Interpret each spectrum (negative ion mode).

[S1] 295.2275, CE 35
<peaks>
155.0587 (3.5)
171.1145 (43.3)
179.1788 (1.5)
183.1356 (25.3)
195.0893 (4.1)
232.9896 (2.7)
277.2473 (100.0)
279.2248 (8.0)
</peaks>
Best ion formula, uncertain: C18H31O3-. Much of the strong signal is not assigned to this ion. Retention time: 88.1 min.

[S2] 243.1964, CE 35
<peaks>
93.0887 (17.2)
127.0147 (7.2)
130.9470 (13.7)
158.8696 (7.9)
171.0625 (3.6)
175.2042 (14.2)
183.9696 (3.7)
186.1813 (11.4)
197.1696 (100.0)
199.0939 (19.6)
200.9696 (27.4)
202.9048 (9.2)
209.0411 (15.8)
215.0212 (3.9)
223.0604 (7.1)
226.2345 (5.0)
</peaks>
Best ion formula, uncertain: C14H27O3-. Much of the strong signal is not assigned to this ion. Retention time: 88.1 min.

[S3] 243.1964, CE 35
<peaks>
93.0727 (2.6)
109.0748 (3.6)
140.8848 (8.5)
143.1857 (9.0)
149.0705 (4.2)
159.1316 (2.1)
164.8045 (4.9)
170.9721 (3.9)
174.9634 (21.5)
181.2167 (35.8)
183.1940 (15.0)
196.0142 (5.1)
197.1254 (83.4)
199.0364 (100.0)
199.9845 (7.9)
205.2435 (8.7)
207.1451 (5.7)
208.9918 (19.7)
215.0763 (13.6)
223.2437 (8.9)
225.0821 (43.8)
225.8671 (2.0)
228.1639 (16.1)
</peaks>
Best ion formula, uncertain: C14H27O3-. Much of the strong signal is not assigned to this ion. The spectrum may be mixed. Retention time: 88.1 min.

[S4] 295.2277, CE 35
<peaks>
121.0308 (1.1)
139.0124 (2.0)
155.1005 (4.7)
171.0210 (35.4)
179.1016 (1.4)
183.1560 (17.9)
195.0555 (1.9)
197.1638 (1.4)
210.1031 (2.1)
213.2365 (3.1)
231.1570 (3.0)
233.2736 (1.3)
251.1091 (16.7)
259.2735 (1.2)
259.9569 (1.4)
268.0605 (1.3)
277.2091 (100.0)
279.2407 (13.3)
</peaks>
Best ion formula, uncertain: C18H31O3-. Much of the strong signal is not assigned to this ion. Retention time: 88.2 min.

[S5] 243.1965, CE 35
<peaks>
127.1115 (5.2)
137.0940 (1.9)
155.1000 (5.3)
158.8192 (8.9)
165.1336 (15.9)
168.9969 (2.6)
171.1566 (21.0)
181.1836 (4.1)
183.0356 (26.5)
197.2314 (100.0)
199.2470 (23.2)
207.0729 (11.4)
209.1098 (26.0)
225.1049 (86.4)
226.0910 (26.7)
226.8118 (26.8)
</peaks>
Best ion formula, uncertain: C14H27O3-. Much of the strong signal is not assigned to this ion. Retention time: 88.2 min.

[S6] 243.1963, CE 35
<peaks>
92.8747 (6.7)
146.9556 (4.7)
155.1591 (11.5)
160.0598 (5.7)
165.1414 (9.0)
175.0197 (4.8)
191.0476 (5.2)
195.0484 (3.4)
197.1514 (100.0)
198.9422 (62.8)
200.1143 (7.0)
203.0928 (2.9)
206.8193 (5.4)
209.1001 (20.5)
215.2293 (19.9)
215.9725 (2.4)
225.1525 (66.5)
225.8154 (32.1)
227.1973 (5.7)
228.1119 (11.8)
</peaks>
Best ion formula, uncertain: C14H27O3-. This scan alone may not settle the call. Much of the strong signal is not assigned to this ion. Retention time: 88.3 min.

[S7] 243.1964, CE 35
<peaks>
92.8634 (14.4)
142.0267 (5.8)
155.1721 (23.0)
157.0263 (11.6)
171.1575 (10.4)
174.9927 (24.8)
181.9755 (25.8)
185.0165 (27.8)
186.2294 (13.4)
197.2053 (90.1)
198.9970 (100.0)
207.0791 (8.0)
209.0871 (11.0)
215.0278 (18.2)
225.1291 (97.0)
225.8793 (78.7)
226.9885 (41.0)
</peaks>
Best ion formula, uncertain: C14H27O3-. Much of the strong signal is not assigned to this ion. Retention time: 88.4 min.

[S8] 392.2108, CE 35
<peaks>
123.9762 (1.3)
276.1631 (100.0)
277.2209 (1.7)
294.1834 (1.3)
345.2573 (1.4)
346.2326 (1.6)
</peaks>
Tentative formulas, best first: C20H31N3O3P-, score 0.40. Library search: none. Retention time: 88.8 min.

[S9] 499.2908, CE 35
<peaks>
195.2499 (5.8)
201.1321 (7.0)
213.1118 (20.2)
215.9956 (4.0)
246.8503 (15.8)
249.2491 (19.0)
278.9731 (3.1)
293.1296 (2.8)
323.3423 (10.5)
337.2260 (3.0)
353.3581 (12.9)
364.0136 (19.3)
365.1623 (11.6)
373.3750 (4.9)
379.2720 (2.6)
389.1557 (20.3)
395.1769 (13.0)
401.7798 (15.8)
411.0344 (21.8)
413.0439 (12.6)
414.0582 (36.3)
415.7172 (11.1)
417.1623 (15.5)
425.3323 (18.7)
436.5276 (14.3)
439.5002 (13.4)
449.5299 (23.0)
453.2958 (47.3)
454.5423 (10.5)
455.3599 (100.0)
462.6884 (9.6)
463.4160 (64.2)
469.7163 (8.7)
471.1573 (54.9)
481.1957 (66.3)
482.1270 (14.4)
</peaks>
Best ion formula, uncertain: C26H43O9-. Much of the strong signal is not assigned to this ion. Retention time: 88.9 min.

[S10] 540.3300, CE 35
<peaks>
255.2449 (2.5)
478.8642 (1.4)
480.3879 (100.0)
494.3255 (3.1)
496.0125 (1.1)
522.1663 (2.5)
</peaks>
Best ion formula, uncertain: C25H51NO9P-. Much of the strong signal is not assigned to this ion. Retention time: 89.6 min.

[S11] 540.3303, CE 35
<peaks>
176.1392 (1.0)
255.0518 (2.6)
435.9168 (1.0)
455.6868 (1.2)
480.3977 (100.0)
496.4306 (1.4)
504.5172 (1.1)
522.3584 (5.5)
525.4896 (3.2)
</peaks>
Best ion formula, uncertain: C25H51NO9P-. Much of the strong signal is not assigned to this ion. Retention time: 89.6 min.

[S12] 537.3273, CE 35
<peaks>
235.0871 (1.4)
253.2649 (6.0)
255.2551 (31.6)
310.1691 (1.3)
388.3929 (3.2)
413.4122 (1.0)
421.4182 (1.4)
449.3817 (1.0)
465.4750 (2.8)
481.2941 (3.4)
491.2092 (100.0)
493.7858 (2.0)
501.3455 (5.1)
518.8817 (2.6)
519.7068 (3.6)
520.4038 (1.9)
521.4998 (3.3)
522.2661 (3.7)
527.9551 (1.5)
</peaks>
Best ion formula, uncertain: C26H49O11-. This scan alone may not settle the call. Much of the strong signal is not assigned to this ion. Retention time: 89.6 min.

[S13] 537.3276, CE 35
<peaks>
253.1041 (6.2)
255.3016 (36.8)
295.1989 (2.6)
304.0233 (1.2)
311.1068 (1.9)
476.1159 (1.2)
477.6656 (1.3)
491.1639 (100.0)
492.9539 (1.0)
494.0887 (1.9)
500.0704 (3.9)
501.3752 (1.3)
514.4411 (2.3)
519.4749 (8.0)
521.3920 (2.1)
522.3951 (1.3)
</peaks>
Best ion formula, uncertain: C26H49O11-. This scan alone may not settle the call. Much of the strong signal is not assigned to this ion. Retention time: 89.6 min.

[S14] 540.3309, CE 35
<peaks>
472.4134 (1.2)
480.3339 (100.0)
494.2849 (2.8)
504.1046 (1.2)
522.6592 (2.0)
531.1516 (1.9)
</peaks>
Composition C25H51NO9P-; not identified further. This scan alone may not settle the call. Retention time: 89.7 min.

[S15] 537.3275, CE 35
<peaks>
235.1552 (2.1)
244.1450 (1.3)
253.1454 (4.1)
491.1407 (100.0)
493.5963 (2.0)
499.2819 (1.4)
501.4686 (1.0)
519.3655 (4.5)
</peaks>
Best ion formula, uncertain: C26H49O11-. This scan alone may not settle the call. Much of the strong signal is not assigned to this ion. Retention time: 89.7 min.

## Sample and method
Listed for the study as a whole: Petroselinum crispum, blank sample
MS platform: LTQ-FT (Thermo Fisher Scientific)
Sample: organism: Petroselinum crispum; cultivar: Paramount; treatment: cultivation shelf grown
Dataset: LC-MS analysis of parsley
